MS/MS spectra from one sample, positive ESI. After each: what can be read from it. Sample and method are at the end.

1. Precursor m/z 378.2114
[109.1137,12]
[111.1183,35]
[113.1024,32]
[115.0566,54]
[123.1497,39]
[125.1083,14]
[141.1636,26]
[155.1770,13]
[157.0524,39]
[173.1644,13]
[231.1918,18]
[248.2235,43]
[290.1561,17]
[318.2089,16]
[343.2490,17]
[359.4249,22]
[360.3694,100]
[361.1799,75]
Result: Fragments with one fitting formula: 173.1644 C9H21N2O+, 141.1636 C10H21+. Formula: undetermined. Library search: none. tR 563 s.

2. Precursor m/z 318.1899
[95.0851,6] C7H11+
[97.0644,40] C6H9O+
[99.0436,100] C5H7O2+
[101.0593,15] C5H9O2+
[109.0646,5] C7H9O+
[109.1010,4]
[111.0435,5] C6H7O2+
[111.0795,4] C7H11O+
[113.0595,13] C6H9O2+
[115.0750,36] C6H11O2+
[123.0802,8] C8H11O+
[125.0598,6] C7H9O2+
[141.0907,6] C8H13O2+
[142.0981,4]
[143.0701,4]
[145.0488,5] C6H9O4+
[157.0855,43] C8H13O3+
[169.0852,7] C9H13O3+
Result: Ion C15H28NO6+, likely [M+NH4]+ of C15H24O6; structure open. tR 574 s.
Ranked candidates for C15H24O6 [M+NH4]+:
  CC=COC1C(C2COC(C)(C)O2)OC2OC(C)(C)OC21, p=11%
  something else, p=89%

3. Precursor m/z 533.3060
[95.0851,40] C7H11+
[97.0647,38] C6H9O+
[99.0442,39] C5H7O2+
[113.0592,29] C6H9O2+
[121.1001,41] C9H13+
[123.0416,38] C5H8NaO2+
[123.0806,41] C8H11O+
[123.1167,32] C9H15+
[137.0579,34] C6H10NaO2+
[197.0777,28] C8H14NaO4+
[211.0933,30] C9H16NaO4+
[255.1204,54] C11H20NaO5+
[279.2318,35] C18H31O2+
[445.4028,54]
[473.3008,85]
[474.8752,35]
[497.4320,27]
[515.4037,100]
Result: Tentative composition C28H46NaO8+. A better scan would help confirm this. tR 568 s.

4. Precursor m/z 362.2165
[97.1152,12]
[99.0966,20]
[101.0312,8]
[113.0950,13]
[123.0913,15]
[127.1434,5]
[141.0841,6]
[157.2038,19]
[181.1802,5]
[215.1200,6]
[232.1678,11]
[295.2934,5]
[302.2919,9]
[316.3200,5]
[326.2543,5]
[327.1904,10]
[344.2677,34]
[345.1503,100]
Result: Ion formula C17H32NO7+; adduct and structure open. A better scan would help confirm this. tR 564 s.

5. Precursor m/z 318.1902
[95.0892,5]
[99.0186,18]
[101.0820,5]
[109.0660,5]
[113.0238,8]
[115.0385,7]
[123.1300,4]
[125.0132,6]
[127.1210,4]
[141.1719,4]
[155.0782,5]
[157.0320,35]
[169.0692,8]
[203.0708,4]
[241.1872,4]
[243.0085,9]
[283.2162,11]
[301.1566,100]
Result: Ion formula C15H28NO6+; adduct and structure open. A better scan would help confirm this. Some main peaks are unassigned, so the spectrum may be mixed. tR 565 s.

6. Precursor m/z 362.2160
[95.0846,13] C7H11+
[97.0644,61] C6H9O+
[99.0436,100] C5H7O2+
[101.0592,36] C5H9O2+
[103.8588,11]
[111.0802,33] C7H11O+
[113.0592,58] C6H9O2+
[115.0749,26] C6H11O2+
[123.0799,23] C8H11O+
[123.1146,10]
[131.0701,24] C6H11O3+
[139.0744,14] C8H11O2+
[141.0896,15]
[143.9072,10]
[157.0860,24] C8H13O3+
[201.0740,16]
[243.1609,12] C16H21NO+•
[263.1246,10]
Result: Ion C17H32NO7+, likely [M+NH4]+ of C17H28O7; structure open. tR 571 s.

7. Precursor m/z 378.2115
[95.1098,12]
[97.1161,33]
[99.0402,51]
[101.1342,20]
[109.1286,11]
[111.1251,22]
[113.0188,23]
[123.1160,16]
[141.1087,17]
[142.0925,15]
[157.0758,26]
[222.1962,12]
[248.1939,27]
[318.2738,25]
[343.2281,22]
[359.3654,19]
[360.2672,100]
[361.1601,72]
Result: Fragments with one fitting formula: 157.0758 C10H9N2+, 123.1160 C9H15+. Formula: undetermined. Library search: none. tR 571 s.

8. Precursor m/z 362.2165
[95.0847,13] C7H11+
[97.0643,63] C6H9O+
[98.0964,11]
[99.0437,100] C5H7O2+
[101.0592,51] C5H9O2+
[109.1008,16] C8H13+
[111.0801,24] C7H11O+
[113.0591,63] C6H9O2+
[115.0751,40] C6H11O2+
[118.9327,10]
[123.0801,30] C8H11O+
[131.0696,12] C6H11O3+
[132.1383,14]
[137.0963,15] C9H13O+
[141.0907,21] C8H13O2+
[157.0864,32] C8H13O3+
[243.1573,20]
[269.3005,17]
Result: Ion C17H32NO7+, likely [M+NH4]+ of C17H28O7; structure open. tR 564 s.

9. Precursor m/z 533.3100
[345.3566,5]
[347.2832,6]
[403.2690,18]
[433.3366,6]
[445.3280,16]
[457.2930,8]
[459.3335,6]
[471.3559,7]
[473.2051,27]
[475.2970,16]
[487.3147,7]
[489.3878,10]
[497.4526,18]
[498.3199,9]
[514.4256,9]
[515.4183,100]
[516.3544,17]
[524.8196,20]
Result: Tentative composition C30H45O8+. A better scan would help confirm this. tR 589 s.

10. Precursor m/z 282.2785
[95.0851,7] C7H11+
[97.1008,11] C7H13+
[100.0753,5] C5H10NO+
[109.1010,6] C8H13+
[111.0802,4] C7H11O+
[111.1165,8] C8H15+
[114.0911,10] C6H12NO+
[121.1010,6] C9H13+
[123.1166,5] C9H15+
[125.0959,5] C8H13O+
[128.1068,7] C7H14NO+
[135.1167,10] C10H15+
[142.1225,5] C8H16NO+
[149.1323,8] C11H17+
[163.1481,6]
[247.2417,31] C18H31+ (H2O + NH3 lost)
[265.2522,26] C18H33O+ (NH3 lost)
[282.2786,100] precursor
Result: Tentatively the lipid FA 18:1 amide (C18H35NO, [M+H]+). tR 584 s.

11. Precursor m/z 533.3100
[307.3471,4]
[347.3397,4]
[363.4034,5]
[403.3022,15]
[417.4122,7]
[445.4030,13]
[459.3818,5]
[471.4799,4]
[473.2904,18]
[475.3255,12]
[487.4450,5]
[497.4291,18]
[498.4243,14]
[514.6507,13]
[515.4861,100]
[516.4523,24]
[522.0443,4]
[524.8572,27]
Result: Tentative composition C28H46NaO8+. A better scan would help confirm this. tR 546 s.

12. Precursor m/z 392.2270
[95.0852,100] C7H11+
[97.0647,86] C6H9O+
[99.0438,99] C5H7O2+
[101.0595,29] C5H9O2+
[109.1009,84] C8H13+
[111.0800,40] C7H11O+
[113.0592,62] C6H9O2+
[115.0747,56] C6H11O2+
[123.0803,37] C8H11O+
[123.1167,38] C9H15+
[131.0699,36] C6H11O3+
[137.1335,27]
[149.0236,39] C8H5O3+
[150.0256,28]
[153.0913,25] C9H13O2+
[195.1373,27] C12H19O2+
[279.2309,31]
[374.2248,38]
Result: Tentative composition C18H34NO8+. A better scan would help confirm this. tR 577 s.

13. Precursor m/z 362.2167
[95.0853,15] C7H11+
[97.0644,81] C6H9O+
[99.0436,100] C5H7O2+
[101.0594,41] C5H9O2+
[109.0647,14] C7H9O+
[109.1012,20] C8H13+
[111.0801,22] C7H11O+
[113.0592,55] C6H9O2+
[115.0752,27] C6H11O2+
[123.0800,32] C8H11O+
[125.0593,11] C7H9O2+
[131.0701,18] C6H11O3+
[132.1391,15]
[137.0960,14] C9H13O+
[139.0745,15] C8H11O2+
[153.0981,13]
[157.0856,28] C8H13O3+
[213.0276,11]
Result: Ion C17H32NO7+, likely [M+NH4]+ of C17H28O7; structure open. tR 582 s.

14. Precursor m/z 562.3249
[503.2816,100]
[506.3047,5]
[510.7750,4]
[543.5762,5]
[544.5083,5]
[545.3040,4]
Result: Ion formula C26H54KNO7P+; adduct and structure open. A better scan would help confirm this. tR 554 s.

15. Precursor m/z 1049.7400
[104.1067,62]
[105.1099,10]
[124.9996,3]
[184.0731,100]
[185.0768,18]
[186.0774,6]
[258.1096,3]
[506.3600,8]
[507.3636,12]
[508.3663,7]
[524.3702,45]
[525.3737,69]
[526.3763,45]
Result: Tentative composition C52H109N2O14P2+. What was isolated is the M+2 isotope of that ion. tR 551 s.

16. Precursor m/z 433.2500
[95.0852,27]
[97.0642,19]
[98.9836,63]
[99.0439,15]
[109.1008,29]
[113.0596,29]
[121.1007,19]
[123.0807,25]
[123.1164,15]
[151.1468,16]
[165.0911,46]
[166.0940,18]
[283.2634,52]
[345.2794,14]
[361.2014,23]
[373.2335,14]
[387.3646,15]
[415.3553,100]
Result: Fragments with one fitting formula: 165.0911 C10H13O2+, 123.1164 C9H15+, 123.0807 C8H11O+, 121.1007 C9H13+, 113.0596 C6H9O2+, 109.1008 C8H13+, 99.0439 C5H7O2+, 95.0852 C7H11+. Formula: undetermined. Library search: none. tR 589 s.

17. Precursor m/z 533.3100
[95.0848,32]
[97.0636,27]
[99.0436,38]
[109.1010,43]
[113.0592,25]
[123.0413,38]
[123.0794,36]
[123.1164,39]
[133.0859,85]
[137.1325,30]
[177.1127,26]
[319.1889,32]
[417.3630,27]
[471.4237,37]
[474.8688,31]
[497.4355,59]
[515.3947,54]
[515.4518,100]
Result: Tentative composition C30H45O8+. A better scan would help confirm this. tR 545 s.

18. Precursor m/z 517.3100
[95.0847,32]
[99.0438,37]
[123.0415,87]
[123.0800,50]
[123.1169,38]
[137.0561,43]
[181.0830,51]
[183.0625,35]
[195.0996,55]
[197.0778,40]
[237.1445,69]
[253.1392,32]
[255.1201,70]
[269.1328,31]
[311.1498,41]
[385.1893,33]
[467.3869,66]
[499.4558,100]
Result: Fragments with one fitting formula: 123.1169 C9H15+, 123.0800 C8H11O+, 99.0438 C5H7O2+, 95.0847 C7H11+. Formula: undetermined. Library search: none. tR 576 s.

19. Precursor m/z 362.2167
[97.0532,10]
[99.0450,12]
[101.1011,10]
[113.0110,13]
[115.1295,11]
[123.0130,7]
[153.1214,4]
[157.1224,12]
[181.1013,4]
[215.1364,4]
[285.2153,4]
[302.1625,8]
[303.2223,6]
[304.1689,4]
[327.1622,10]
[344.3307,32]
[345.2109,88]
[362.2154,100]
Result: Ion formula C17H32NO7+; adduct and structure open. A better scan would help confirm this. tR 583 s.

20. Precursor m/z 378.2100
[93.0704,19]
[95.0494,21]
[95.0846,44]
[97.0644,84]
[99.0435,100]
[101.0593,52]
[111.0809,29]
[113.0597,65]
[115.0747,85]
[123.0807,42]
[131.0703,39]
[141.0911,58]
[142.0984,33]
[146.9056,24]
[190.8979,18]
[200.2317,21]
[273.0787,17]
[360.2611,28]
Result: Fragments with one fitting formula: 141.0911 C8H13O2+, 131.0703 C6H11O3+, 123.0807 C8H11O+, 113.0597 C6H9O2+, 111.0809 C7H11O+, 95.0494 C6H7O+, 93.0704 C7H9+. Tentative formulas, best first: C17H32NO8+ (71% of fragment height). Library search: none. tR 554 s.

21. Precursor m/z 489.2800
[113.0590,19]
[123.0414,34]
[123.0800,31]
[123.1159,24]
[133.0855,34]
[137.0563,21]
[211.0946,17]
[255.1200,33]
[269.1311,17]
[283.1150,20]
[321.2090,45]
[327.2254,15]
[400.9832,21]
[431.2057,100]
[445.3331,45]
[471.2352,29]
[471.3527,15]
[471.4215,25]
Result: Fragments with one fitting formula: 133.0855 C6H13O3+, 123.1159 C9H15+. Commonly read as 133.0855 (polyethylene glycol unit), though other structures fit. Formula: undetermined. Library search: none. tR 590 s.

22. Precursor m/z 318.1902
[95.0850,7] C7H11+
[97.0643,47] C6H9O+
[99.0436,100] C5H7O2+
[101.0592,13] C5H9O2+
[109.0647,5] C7H9O+
[109.1006,4] C8H13+
[111.0437,5] C6H7O2+
[113.0595,10] C6H9O2+
[115.0749,37] C6H11O2+
[123.0800,8] C8H11O+
[125.0594,6] C7H9O2+
[127.0753,4]
[137.0965,5] C9H13O+
[141.0912,6] C8H13O2+
[145.0497,4] C6H9O4+
[157.0856,43] C8H13O3+
[169.0861,5] C9H13O3+
[203.0916,4]
Result: Ion C15H28NO6+, likely [M+NH4]+ of C15H24O6; structure open. tR 564 s.
Ranked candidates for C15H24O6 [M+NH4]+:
  CC=COC1C(C2COC(C)(C)O2)OC2OC(C)(C)OC21, p=11%
  something else, p=89%

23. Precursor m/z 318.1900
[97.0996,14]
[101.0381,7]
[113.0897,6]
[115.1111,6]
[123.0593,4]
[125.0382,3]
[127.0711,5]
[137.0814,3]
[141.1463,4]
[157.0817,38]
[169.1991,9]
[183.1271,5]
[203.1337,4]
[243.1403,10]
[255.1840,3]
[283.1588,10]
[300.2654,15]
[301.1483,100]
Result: Ion formula C15H28NO6+; adduct and structure open. A better scan would help confirm this. Some main peaks are unassigned, so the spectrum may be mixed. tR 586 s.

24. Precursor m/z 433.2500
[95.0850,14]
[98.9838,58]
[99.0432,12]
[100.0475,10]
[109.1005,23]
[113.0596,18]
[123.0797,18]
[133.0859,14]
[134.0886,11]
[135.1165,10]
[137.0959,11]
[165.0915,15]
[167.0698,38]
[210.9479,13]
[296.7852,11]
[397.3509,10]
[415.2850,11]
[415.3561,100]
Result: Fragments with one fitting formula: 137.0959 C9H13O+, 135.1165 C10H15+, 133.0859 C6H13O3+, 113.0596 C6H9O2+, 109.1005 C8H13+, 95.0850 C7H11+. Formula: undetermined. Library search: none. tR 573 s.

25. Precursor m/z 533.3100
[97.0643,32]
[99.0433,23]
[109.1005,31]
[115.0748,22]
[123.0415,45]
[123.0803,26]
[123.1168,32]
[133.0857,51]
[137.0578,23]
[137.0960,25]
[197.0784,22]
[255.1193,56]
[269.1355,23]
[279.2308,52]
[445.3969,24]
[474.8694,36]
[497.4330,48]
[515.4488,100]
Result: Tentative composition C30H45O8+. tR 588 s.

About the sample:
Instrument: LTQ Velos ETD
Sample: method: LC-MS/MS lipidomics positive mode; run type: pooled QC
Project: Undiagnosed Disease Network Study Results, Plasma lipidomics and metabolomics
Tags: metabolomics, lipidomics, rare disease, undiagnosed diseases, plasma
